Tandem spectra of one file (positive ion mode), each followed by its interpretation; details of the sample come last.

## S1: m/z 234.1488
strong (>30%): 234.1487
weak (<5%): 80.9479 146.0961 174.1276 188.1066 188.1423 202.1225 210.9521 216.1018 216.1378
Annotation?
Fragments with one fitting formula: 174.1276 C12H16N+, 146.0961 C10H12N+. It comes off at 0.7 min.

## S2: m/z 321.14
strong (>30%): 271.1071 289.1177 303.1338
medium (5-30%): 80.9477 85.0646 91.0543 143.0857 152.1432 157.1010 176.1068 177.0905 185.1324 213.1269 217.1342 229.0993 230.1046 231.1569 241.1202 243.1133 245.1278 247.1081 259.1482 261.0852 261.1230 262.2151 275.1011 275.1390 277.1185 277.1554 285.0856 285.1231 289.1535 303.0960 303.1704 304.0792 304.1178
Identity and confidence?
Fragments with one fitting formula: 152.1432 C10H18N+, 143.0857 C11H11+, 91.0543 C7H7+, 85.0646 C5H9O+. It comes off at 0.7 min.

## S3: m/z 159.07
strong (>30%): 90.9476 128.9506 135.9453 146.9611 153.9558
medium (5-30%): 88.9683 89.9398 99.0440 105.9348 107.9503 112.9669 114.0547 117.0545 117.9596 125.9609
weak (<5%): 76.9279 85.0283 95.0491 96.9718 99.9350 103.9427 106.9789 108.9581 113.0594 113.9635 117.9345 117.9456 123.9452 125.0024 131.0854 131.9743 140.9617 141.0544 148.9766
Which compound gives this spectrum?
Likely inorganic or metal-containing ion. It comes off at 0.5 min.

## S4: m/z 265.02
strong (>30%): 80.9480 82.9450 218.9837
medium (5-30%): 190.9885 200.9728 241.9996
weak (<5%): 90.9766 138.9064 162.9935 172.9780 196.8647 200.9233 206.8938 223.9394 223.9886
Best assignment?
Likely inorganic or metal-containing ion. It comes off at 0.6 min.

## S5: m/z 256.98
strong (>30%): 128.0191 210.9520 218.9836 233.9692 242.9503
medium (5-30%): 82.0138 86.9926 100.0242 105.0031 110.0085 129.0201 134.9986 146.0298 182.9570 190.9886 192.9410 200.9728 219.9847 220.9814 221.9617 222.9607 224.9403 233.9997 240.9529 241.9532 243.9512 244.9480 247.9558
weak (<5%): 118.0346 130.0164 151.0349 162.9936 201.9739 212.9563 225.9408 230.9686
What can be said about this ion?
Likely inorganic or metal-containing ion. It comes off at 0.6 min.

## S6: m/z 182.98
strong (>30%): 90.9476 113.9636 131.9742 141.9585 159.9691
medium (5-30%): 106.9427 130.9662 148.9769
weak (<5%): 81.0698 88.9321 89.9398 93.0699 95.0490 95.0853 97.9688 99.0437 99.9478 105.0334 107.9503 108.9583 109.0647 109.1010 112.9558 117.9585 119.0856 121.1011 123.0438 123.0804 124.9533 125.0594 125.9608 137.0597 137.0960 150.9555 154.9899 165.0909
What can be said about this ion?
Likely inorganic or metal-containing ion. It comes off at 0.5 min.

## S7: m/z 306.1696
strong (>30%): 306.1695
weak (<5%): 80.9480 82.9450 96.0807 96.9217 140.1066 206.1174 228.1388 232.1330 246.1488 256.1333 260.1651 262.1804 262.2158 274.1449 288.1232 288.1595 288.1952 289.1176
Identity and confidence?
Fragments with one fitting formula: 140.1066 C8H14NO+, 96.0807 C6H10N+. It comes off at 0.7 min.

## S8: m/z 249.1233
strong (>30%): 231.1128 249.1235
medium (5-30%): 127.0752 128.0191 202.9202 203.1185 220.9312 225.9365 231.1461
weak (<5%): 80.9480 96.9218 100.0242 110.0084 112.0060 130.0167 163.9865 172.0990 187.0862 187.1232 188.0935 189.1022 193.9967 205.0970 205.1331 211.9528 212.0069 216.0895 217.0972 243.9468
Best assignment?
Fragments with one fitting formula: 127.0752 C7H11O2+. It comes off at 0.7 min.

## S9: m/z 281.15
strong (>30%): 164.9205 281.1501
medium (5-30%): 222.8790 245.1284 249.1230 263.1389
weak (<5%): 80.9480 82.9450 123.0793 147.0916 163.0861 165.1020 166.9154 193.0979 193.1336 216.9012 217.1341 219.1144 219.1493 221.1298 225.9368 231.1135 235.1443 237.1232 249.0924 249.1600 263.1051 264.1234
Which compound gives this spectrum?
Fragments with one fitting formula: 165.1020 C9H13N2O+, 147.0916 C9H11N2+. It comes off at 0.7 min.

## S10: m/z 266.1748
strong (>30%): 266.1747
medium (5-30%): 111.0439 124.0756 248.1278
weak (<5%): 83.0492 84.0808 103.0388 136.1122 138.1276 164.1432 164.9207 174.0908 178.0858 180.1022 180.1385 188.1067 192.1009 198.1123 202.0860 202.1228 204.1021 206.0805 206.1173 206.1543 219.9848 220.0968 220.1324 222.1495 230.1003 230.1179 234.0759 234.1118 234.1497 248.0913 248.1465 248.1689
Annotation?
Fragments with one fitting formula: 164.1432 C11H18N+, 138.1276 C9H16N+, 136.1122 C9H14N+, 124.0756 C7H10NO+, 111.0439 C6H7O2+, 103.0388 C4H7O3+, 84.0808 C5H10N+, 83.0492 C5H7O+. It comes off at 0.7 min.

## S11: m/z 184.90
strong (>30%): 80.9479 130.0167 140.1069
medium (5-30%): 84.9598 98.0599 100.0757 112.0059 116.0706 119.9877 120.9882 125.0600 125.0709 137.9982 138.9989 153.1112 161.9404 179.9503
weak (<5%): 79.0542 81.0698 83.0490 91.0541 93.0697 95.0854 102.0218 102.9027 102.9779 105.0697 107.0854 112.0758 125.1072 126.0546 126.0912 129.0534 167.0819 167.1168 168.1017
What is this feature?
Not annotated. It comes off at 0.6 min.

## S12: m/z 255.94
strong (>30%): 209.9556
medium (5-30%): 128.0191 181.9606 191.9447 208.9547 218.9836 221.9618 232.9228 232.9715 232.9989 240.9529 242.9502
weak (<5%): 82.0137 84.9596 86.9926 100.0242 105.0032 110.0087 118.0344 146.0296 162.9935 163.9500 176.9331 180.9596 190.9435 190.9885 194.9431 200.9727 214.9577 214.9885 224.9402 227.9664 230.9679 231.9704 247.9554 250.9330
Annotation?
Likely inorganic or metal-containing ion. It comes off at 0.6 min.

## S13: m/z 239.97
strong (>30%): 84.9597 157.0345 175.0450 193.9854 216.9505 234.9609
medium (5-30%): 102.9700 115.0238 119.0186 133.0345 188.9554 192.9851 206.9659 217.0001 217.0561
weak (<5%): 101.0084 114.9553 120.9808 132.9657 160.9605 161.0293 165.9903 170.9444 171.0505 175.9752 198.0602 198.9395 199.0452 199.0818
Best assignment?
Likely inorganic or metal-containing ion. A better scan would help confirm this. It comes off at 0.6 min.

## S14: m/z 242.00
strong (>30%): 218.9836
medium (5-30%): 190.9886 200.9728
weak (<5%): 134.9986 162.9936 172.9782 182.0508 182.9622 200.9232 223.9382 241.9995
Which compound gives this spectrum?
Likely inorganic or metal-containing ion. It comes off at 0.6 min.

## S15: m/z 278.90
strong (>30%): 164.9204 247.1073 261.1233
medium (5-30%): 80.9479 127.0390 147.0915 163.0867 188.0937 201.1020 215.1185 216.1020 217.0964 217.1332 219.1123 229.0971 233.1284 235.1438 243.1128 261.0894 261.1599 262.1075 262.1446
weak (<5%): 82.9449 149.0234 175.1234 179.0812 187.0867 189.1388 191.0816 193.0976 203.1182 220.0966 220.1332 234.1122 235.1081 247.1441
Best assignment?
Likely inorganic or metal-containing ion. A better scan would help confirm this. It comes off at 0.6 min.

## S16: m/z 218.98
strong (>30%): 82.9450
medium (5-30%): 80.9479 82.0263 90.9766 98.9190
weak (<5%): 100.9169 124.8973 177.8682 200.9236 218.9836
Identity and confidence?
Likely inorganic or metal-containing ion. It comes off at 0.6 min.
